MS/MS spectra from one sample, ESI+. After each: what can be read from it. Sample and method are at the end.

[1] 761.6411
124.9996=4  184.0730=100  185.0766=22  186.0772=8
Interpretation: Likely the lipid SM 38:1;O2 (C43H87N2O6P, [M+H]+). What was isolated is the M+2 isotope of that ion. Estimated probability 0.88. Retention time: 1335 s.

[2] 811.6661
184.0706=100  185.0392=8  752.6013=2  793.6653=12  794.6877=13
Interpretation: Composition C47H92N2O6P+; not identified further. Retention time: 1339 s.

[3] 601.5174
93.0695=6 [C7H9+]  95.0852=25 [C7H11+]  97.1008=8 [C7H13+]  107.0852=6 [C8H11+]  109.1009=18 [C8H13+]  111.1165=4 [C8H15+]  119.0854=2 [C9H11+]  121.1010=14 [C9H13+]  123.1166=11 [C9H15+]  133.1010=4 [C10H13+]  135.1167=14 [C10H15+]  137.1324=6 [C10H17+]  147.1168=4 [C11H15+]  149.1324=9 [C11H17+]  151.1479=4 [C11H19+]  153.1273=2 [C10H17O+]  161.1324=4 [C12H17+]  163.1481=5 [C12H19+]  165.1635=2 [C12H21+]  175.1479=4 [C13H19+]  189.1635=2 [C14H21+]  245.2261=4 [C18H29+]  247.2417=5 [C18H31+]  263.2366=13 [C18H31O+]  265.2523=10 [C18H33O+]  527.4823=7 [C36H63O2+ (C3H6O2 lost)]  545.4921=11 [C36H65O3+ (C3H4O lost)]  601.5179=100 [C39H69O4+ precursor]
Interpretation: Best ion formula, uncertain: C39H69O4+. Estimated probability 0.85. Retention time: 1351 s.

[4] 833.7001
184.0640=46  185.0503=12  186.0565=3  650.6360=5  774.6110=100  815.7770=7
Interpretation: Best ion formula, uncertain: C47H96N2O7P+. What was isolated is the M+2 isotope of that ion. Retention time: 1356 s.

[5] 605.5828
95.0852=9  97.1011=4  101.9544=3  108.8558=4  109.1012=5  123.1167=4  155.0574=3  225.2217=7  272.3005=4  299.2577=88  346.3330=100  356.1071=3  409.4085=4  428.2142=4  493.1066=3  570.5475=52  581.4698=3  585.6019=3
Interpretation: Precursor loses H2O + NH3 to 570.5475. By mass alone: 109.1012 C8H13+, 95.0852 C7H11+. No confident formula. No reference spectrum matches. Retention time: 1362 s.

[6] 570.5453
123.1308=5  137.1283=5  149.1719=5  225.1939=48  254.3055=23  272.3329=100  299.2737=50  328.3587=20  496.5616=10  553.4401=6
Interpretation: Best ion formula, uncertain: C35H72NO4+. A better scan would help confirm this. Retention time: 1363 s.

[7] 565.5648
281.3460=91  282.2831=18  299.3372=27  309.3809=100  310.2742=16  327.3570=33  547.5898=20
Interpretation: Composition C36H73N2O2+; not identified further. A better scan would help confirm this. Some main peaks are unassigned, so the spectrum may be mixed. Retention time: 1371 s.

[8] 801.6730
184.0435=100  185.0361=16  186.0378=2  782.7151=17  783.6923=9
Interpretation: Tentatively the lipid SM 41:2;O2 (C46H91N2O6P, [M+H]+). What was isolated is the M+2 isotope of that ion. Estimated probability 0.63. Retention time: 1373 s.

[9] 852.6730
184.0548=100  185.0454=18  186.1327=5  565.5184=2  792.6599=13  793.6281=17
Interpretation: Best ion formula, uncertain: C50H93NO7P+. What was isolated is the M+2 isotope of that ion. Retention time: 1377 s.

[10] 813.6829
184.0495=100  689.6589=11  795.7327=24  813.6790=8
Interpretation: C47H94N2O6P+; most likely C47H93N2O6P as [M+H]+. No structure assigned. Estimated probability 0.72. Retention time: 1382 s.

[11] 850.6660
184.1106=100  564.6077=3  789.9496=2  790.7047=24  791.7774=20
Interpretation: Best ion formula, uncertain: C50H93NO7P+. Retention time: 1385 s.

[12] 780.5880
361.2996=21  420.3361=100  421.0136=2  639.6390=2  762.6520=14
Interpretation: Likely the lipid PE 40:3 (C45H84NO8P, [M+H-H2O]+). A better scan would help confirm this. Estimated probability 0.76. Retention time: 1386 s.

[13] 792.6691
252.2689=13 [C17H34N+]  264.2683=100 [C18H34N+]  265.2717=14  282.2790=14 [C18H36NO+]  612.6086=3  614.6240=5 [C42H80NO+]  630.6192=3
Interpretation: Tentatively the lipid HexCer 42:2;O2 (C48H91NO8, [M+H-H2O]+). Estimated probability 0.70. Retention time: 1408 s.

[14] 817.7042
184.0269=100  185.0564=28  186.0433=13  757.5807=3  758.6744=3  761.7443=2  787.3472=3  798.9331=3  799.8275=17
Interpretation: Best ion formula, uncertain: C47H96N2O6P+. What was isolated is the M+2 isotope of that ion. Retention time: 1422 s.

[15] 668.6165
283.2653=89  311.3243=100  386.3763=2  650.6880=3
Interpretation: Best ion formula, uncertain: C41H82NO5+. A better scan would help confirm this. Retention time: 1430 s.

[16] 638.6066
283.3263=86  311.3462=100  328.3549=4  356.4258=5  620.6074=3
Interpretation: Best ion formula, uncertain: C40H80NO4+. Some main peaks are unassigned, so the spectrum may be mixed. Retention time: 1435 s.

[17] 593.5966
309.3263=23 [C20H41N2+]  310.3101=100 [C20H40NO+]  311.3136=4  327.3365=35 [C20H43N2O+]
Interpretation: [M+H]+ of C38H76N2O2; probably CCCCCCCCCCCCCCCCCC(=O)NCCNC(=O)CCCCCCCCCCCCCCCCC or a near isomer. Likely class: Fatty Acyls. Estimated probability 0.75. Retention time: 1436 s.
Structure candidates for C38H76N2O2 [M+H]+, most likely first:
CCCCCCCCCCCCCCCCCC(=O)NCCNC(=O)CCCCCCCCCCCCCCCCC (0.75)
not listed (0.25)

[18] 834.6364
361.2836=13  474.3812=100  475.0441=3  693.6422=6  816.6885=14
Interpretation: Composition C49H89NO7P+; not identified further. Likely class: Glycerophospholipids. A better scan would help confirm this. Estimated probability 0.91. Retention time: 1440 s.

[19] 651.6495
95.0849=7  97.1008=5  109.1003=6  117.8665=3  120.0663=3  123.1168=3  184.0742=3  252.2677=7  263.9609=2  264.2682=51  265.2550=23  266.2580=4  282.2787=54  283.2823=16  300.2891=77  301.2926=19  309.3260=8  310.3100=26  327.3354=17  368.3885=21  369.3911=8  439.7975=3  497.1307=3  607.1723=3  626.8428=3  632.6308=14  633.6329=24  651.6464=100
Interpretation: Reads as inorganic or metal-containing ion. A better scan would help confirm this. Estimated probability 0.78. Retention time: 1441 s.

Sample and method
Source: Homo sapiens
MS platform: LTQ Velos ETD
Method: LC-MS/MS lipidomics positive mode
Clinical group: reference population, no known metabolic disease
Material: blood plasma
Dataset: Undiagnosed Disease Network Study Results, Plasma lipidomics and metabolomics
